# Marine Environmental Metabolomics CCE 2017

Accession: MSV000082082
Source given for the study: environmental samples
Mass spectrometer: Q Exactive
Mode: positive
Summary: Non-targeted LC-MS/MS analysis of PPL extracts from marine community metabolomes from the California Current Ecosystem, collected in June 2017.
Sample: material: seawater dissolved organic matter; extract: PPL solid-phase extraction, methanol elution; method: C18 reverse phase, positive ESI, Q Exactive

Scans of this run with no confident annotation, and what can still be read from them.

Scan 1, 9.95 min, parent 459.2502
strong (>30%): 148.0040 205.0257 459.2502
Ion C20H40N2NaO6S+, likely [M+Na]+ of C20H40N2O6S; structure open. Likely class: Carboxylic acids and derivatives. Another ion of the same compound would help confirm this. (p = 0.90)

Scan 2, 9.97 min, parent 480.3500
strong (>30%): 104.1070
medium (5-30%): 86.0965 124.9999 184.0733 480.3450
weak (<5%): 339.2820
By mass alone: 104.1070 C5H14NO+, 86.0965 C5H12N+. Often a marker: 104.1070 (choline); isomers are possible. No formula scored well. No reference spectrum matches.

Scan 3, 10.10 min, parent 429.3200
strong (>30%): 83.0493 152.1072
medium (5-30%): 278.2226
By mass alone: 152.1072 C9H14NO+, 83.0493 C5H7O+. No formula scored well. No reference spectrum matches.

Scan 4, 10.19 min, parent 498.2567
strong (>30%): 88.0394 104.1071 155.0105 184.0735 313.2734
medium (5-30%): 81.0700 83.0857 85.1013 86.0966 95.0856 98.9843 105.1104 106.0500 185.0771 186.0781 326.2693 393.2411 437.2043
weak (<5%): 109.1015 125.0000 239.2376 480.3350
By mass alone: 106.0500 C3H8NO3+, 104.1071 C5H14NO+, 95.0856 C7H11+, 88.0394 C3H6NO2+, 86.0966 C5H12N+, 85.1013 C6H13+, 83.0857 C6H11+, 81.0700 C6H9+. Often a marker: 104.1071 (choline); isomers are possible. No formula scored well. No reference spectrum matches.

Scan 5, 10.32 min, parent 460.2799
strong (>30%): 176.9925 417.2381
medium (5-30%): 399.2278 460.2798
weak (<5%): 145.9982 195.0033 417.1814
Tentatively the lipid LPE O-16:1 (C21H44NO6P, [M+Na]+). (p = 0.54).
Peak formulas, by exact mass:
460.2798 C21H44NNaO6P+ (precursor)
417.2381 C19H39NaO6P+ loss of C2H5N
399.2278 C19H37NaO5P+ loss of C2H7NO
176.9925 C3H7NaO5P+

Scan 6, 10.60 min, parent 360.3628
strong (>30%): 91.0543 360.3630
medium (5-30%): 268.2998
[M]+ of C25H46N; a weak lead is Cetalkonium, CCCCCCCCCCCCCCCC[N+](C)(C)Cc1ccccc1 or something close to it. (p = 0.66).
Possible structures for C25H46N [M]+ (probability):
Cetalkonium, CCCCCCCCCCCCCCCC[N+](C)(C)Cc1ccccc1, p=0.66
benzyl(trihexyl)azanium, CCCCCC[N+](CCCCCC)(CCCCCC)Cc1ccccc1, p=0.04
not listed, p=0.30
Peak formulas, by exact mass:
360.3630 C25H46N+ (precursor)
268.2998 C18H38N+ loss of C7H8
91.0543 C7H7+

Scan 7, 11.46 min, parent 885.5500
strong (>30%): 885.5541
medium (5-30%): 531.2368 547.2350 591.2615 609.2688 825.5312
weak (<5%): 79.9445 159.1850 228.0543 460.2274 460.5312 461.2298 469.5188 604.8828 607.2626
Tentative composition C47H82O13P+. The call may need more than this one scan.

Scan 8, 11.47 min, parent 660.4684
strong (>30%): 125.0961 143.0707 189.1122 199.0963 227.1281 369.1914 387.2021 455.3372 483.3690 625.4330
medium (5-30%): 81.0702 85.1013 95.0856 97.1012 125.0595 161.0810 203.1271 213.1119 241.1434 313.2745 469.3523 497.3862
Tentative composition C35H66NO10+.
Peak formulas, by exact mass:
625.4330 C35H61O9+ loss of H2O + NH3
483.3690 C28H51O6+ loss of C7H15NO4
469.3523 C27H49O6+ loss of C8H17NO4
455.3372 C26H47O6+
387.2021 C19H31O8+
313.2745 C19H37O3+
241.1434 C13H21O4+
227.1281 C12H19O4+
213.1119 C11H17O4+
203.1271 C10H19O4+
199.0963 C10H15O4+
189.1122 C9H17O4+
161.0810 C7H13O4+
143.0707 C7H11O3+
125.0961 C8H13O+
125.0595 C7H9O2+
97.1012 C7H13+
95.0856 C7H11+
85.1013 C6H13+
81.0702 C6H9+

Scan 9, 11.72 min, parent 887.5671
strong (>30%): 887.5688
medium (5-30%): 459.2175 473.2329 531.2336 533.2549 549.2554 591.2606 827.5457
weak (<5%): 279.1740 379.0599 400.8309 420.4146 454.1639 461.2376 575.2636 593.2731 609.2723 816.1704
Tentative composition C55H75N4O6+. Likely class: Tetrapyrroles and derivatives. (p = 0.52).
Possible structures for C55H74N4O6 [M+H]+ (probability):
Bacteriochlorophyll B, CC=C1c2cc3[nH]c4c(c3C)C(=O)C(C(=O)OC)c4c3nc(cc4[nH]c(cc(n2)C1C)c(C(C)=O)c4C)C(C)C3CCC(=O)OCC=C(C)CCCC(C)CCCC(C)CCCC(C)C, p=0.18
C=Cc1c(C)c2cc3nc(c4c5[nH]c(cc6nc(cc1[nH]2)C1(C)OC61CC)c(C)c5C(=O)C4C(=O)OC)C(CCC(=O)OCC=C(C)CCCC(C)CCCC(C)CCCC(C)C)C3C, p=0.04
CCC1=C(C)c2cc3[nH]c(cc4nc(c5c6[nH]c(cc1n2)c(C)c6C(=O)C5C(=O)OC)C(CCC(=O)OCC=C(C)CCCC(C)CCCC(C)CCCC(C)C)C4C)c(C)c3C(C)=O, p=0.04
C=Cc1c(C)c2cc3nc(c4c5[nH]c(cc6nc(cc1[nH]2)C(C)(CC)C6=O)c(C)c5C(=O)C4C(=O)OC)C(CCC(=O)OCC=C(C)CCCC(C)CCCC(C)CCCC(C)C)C3C, p=0.03
not listed, p=0.71
Peak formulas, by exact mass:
887.5688 C55H75N4O6+ (precursor)
827.5457 C53H71N4O4+ loss of C2H4O2
609.2723 C35H37N4O6+
591.2606 C35H35N4O5+
533.2549 C33H33N4O3+
279.1740 C20H23O+

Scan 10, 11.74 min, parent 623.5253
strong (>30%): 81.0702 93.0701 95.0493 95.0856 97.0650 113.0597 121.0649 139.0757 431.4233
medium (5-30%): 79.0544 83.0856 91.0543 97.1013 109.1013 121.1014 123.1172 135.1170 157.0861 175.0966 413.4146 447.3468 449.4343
Tentative composition C38H71O6+. (p = 0.53).
Peak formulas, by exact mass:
449.4343 C30H57O2+ loss of C8H14O4
413.4146 C30H53+
175.0966 C8H15O4+
157.0861 C8H13O3+
139.0757 C8H11O2+
135.1170 C10H15+
123.1172 C9H15+
121.1014 C9H13+
121.0649 C8H9O+
113.0597 C6H9O2+
109.1013 C8H13+
97.1013 C7H13+
97.0650 C6H9O+
95.0856 C7H11+
95.0493 C6H7O+
93.0701 C7H9+
91.0543 C7H7+
83.0856 C6H11+
81.0702 C6H9+
79.0544 C6H7+

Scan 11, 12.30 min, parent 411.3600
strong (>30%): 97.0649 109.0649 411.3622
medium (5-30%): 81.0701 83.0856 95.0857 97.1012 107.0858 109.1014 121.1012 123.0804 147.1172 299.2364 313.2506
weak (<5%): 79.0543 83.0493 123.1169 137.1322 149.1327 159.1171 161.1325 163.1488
By mass alone: 147.1172 C11H15+, 123.0804 C8H11O+, 121.1012 C9H13+, 109.1014 C8H13+, 109.0649 C7H9O+, 107.0858 C8H11+, 97.1012 C7H13+, 97.0649 C6H9O+, 95.0857 C7H11+, 83.0856 C6H11+, 81.0701 C6H9+. Ranked ion formulas (unconfirmed): C27H48NaO+ (score 0.10, explains 96%). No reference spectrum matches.

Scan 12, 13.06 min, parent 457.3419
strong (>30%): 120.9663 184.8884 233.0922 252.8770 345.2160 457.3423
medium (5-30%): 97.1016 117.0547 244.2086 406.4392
[M+Na]+ of C24H51O4P, probably Tris(2-ethylhexyl)phosphate, CCCCC(CC)COP(=O)(OCC(CC)CCCC)OCC(CC)CCCC.
